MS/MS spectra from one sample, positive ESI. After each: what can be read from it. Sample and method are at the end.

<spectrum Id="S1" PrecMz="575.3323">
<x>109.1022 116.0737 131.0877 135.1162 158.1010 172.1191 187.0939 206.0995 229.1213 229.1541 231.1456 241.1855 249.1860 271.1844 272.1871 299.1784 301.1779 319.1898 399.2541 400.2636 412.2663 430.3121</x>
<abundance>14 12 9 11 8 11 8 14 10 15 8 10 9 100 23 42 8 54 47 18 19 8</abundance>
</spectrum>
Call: Low-mass fragments fit 109.1022 C8H13+. Elutes at 357 s.

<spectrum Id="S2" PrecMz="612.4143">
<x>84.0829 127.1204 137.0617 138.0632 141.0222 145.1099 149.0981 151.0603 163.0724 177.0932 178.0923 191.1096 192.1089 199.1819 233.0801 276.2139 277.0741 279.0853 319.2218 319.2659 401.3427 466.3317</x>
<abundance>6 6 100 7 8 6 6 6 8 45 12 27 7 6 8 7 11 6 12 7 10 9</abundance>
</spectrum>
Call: Tentative composition C33H58NO9+. A better scan would help confirm this. Some main peaks are unassigned, so the spectrum may be mixed. Elutes at 430 s.

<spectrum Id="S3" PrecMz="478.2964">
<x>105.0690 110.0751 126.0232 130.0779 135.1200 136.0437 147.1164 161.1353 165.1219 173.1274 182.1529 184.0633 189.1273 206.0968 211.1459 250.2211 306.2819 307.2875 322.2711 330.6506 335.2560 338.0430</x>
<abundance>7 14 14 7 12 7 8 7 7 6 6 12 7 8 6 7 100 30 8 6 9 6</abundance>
<label>"C8H9+" "" "" "" "" "" "C11H15+" "" "" "" "C11H20NO+" "" "C13H17O+" "C15H12N+" "C9H24O3P+" "" "C20H36NO+" "" "C20H36NO2+" "" "C21H35O3+" ""</label>
</spectrum>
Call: [M+H]+ of C23H44NO7P; a weak lead is GP-NAE 18:2, CCCCCC=CCC=CCCCCCCCC(=O)NCCOP(=O)(O)OCC(O)CO or something close to it. A better scan would help confirm this. Elutes at 367 s.
Structure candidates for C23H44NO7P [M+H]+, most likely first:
  GP-NAE 18:2, CCCCCC=CCC=CCCCCCCCC(=O)NCCOP(=O)(O)OCC(O)CO: 0.51
  CCCCCC=CCC=CCCCCCCCC(=O)C(CN)OP(=O)(O)OCC(O)CO: 0.08
  something else: 0.41

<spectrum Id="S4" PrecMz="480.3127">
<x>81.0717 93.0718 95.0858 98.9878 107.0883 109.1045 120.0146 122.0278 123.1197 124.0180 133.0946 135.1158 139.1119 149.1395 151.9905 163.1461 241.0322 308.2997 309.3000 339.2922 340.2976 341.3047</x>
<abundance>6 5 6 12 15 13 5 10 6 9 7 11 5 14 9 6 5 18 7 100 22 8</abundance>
<label>"" "" "C7H11+" "" "" "" "" "" "" "" "" "C10H15+" "C9H15O+" "" "" "" "" "" "" "C21H39O3+" "" "C21H41O3+"</label>
</spectrum>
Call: C23H47NO7P+; most likely C23H46NO7P as [M+H]+. No structure assigned. Likely class: Glycerophospholipids. A better scan would help confirm this. Elutes at 404 s.

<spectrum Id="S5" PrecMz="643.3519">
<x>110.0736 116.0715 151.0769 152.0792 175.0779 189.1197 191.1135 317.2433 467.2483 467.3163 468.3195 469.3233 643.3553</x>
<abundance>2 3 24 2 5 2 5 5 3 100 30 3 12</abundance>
<label>"" "" "C9H11O2+" "" "" "" "" "C19H34NaO2+" "" "" "" "" ""</label>
</spectrum>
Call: C34H52NaO10+; most likely C34H52O10 as [M+Na]+. No structure assigned. Elutes at 360 s.

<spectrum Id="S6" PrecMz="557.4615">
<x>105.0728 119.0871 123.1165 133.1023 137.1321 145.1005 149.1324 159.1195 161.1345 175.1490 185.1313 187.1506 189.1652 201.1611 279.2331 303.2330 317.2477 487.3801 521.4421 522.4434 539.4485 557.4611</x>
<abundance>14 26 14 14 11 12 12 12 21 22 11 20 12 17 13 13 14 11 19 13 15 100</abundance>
<label>"" "C9H11+" "C9H15+" "C10H13+" "C10H17+" "C11H13+" "C11H17+" "" "" "C13H19+" "C14H17+" "" "C14H21+" "" "C18H31O2+" "C20H31O2+" "C21H33O2+" "C31H51O4+" "" "" "C36H59O3+" "precursor"</label>
</spectrum>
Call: Tentative composition C36H61O4+. Elutes at 406 s.

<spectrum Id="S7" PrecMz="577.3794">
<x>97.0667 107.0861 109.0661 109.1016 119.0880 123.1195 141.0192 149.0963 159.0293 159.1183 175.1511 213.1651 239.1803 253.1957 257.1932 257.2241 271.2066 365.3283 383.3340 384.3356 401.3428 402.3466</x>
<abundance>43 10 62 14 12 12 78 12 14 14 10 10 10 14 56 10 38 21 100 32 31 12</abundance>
<label>"" "C8H11+" "C7H9O+" "C8H13+" "" "" "C6H5O4+" "C10H13O+" "C6H7O5+" "C12H15+" "" "C16H21+" "C18H23+" "C19H25+" "" "C19H29+" "C19H27O+" "" "C27H43O+" "" "C27H45O2+" ""</label>
</spectrum>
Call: C33H53O8+; most likely C33H52O8 as [M+H]+. No structure assigned. Elutes at 392 s.
Structure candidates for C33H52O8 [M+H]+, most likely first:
  CC(C)CCCC(C)C1C(OC2OC(C(=O)O)C(O)C(O)C2O)CC2C3CCC4=CC(=O)CCC4(C)C3CCC21C (in silico): 0.05
  CC(CCCC(C)C1CCC2C3CCC4=CC(=O)CCC4(C)C3CCC12C)COC1OC(C(=O)O)C(O)C(O)C1O (in silico): 0.03
  CC(C)CCC(OC1OC(C(=O)O)C(O)C(O)C1O)C(C)C1CCC2C3CCC4=CC(=O)CCC4(C)C3CCC12C (in silico): 0.03
  something else: 0.89

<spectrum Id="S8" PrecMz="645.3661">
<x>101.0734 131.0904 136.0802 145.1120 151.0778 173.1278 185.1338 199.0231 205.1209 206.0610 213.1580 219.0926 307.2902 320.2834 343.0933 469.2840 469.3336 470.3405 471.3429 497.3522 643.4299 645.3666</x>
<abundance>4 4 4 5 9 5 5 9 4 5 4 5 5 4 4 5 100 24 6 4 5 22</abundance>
<label>"" "" "" "" "" "" "C14H17+" "" "" "" "" "" "" "" "" "C25H41O8+" "" "" "" "C28H49O7+" "" "precursor"</label>
</spectrum>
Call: Tentative composition C34H54NaO10+. A better scan would help confirm this. Elutes at 433 s.

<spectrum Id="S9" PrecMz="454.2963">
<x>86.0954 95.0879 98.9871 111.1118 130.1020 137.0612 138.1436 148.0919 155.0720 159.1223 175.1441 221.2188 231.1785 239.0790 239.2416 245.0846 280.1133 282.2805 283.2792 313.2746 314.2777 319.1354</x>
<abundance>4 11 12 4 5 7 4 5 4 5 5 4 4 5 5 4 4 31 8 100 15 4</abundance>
<label>"" "" "" "" "" "C8H9O2+" "" "" "C8H11O3+" "" "" "" "" "" "" "" "" "C18H36NO+" "" "C19H37O3+" "" ""</label>
</spectrum>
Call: Likely the lipid LPE 16:0 (C21H44NO7P, [M+H]+). Elutes at 396 s.

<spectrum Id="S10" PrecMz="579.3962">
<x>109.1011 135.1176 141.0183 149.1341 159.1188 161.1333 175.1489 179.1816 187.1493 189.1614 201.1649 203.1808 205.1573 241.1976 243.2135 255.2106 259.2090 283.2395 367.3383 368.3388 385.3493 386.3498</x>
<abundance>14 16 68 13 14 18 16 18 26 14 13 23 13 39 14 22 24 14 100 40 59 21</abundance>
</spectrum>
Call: Low-mass fragments fit 161.1333 C12H17+, 149.1341 C11H17+, 135.1176 C10H15+. Elutes at 414 s.

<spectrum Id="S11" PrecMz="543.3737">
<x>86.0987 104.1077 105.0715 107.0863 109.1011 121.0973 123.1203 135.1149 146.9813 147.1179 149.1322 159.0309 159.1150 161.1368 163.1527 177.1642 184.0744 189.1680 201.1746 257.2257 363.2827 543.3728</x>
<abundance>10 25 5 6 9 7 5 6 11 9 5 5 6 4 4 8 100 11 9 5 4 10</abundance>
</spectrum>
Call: Low-mass fragments fit 107.0863 C8H11+, 104.1077 C5H14NO+. Often a marker: 104.1077 (choline); isomers are possible. Elutes at 403 s.

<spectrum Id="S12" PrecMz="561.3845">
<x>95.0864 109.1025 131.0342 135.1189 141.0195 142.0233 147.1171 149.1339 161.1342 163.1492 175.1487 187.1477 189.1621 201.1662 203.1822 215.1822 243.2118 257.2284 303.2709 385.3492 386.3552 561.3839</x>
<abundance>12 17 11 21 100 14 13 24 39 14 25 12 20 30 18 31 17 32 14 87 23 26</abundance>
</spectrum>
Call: Low-mass fragments fit 163.1492 C12H19+, 149.1339 C11H17+, 147.1171 C11H15+, 109.1025 C8H13+, 95.0864 C7H11+. Elutes at 403 s.

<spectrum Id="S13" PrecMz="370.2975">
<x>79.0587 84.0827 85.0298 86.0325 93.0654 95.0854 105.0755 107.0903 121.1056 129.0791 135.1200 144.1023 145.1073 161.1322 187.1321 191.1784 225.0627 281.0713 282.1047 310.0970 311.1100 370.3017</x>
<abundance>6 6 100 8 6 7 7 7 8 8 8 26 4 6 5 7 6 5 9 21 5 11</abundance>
<label>"" "" "C4H5O2+" "" "" "C7H11+" "" "" "" "" "" "C7H14NO2+" "" "C12H17+" "C10H19O3+" "C14H23+" "" "" "" "" "" ""</label>
</spectrum>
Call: Tentative composition C21H40NO4+. Elutes at 411 s.

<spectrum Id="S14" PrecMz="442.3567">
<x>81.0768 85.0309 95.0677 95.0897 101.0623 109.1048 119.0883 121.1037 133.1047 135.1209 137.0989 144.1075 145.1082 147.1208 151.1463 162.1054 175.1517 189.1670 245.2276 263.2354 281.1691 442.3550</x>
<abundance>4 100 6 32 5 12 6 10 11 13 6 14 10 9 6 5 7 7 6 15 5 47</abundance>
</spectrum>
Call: Tentative composition C25H48NO5+. A better scan would help confirm this. Some main peaks are unassigned, so the spectrum may be mixed. Elutes at 375 s.

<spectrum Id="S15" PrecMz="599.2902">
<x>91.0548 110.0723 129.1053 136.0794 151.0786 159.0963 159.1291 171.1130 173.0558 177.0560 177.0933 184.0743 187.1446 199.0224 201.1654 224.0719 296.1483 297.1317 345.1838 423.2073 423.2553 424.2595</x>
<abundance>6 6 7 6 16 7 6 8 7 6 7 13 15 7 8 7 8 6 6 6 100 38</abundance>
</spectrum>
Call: Neutral losses: C6H8O6 to 423.2553. Low-mass fragments fit 91.0548 C7H7+. Elutes at 363 s.

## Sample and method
Organism: Mus musculus
Mass spectrometer: maXis
Study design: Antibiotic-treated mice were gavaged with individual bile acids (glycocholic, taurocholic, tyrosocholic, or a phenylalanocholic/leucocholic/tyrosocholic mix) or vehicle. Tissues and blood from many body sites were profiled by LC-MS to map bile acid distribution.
Sample metadata: method: C18 reverse phase, ESI positive, maXis Impact HD; material: ileum; background: antibiotic treated (ampicillin, vancomycin, neomycin, metronidazole); health: healthy; treatment: vehicle gavage; extract: methanol-water (7:3)
Study: Antibiotic Mice All Tissue
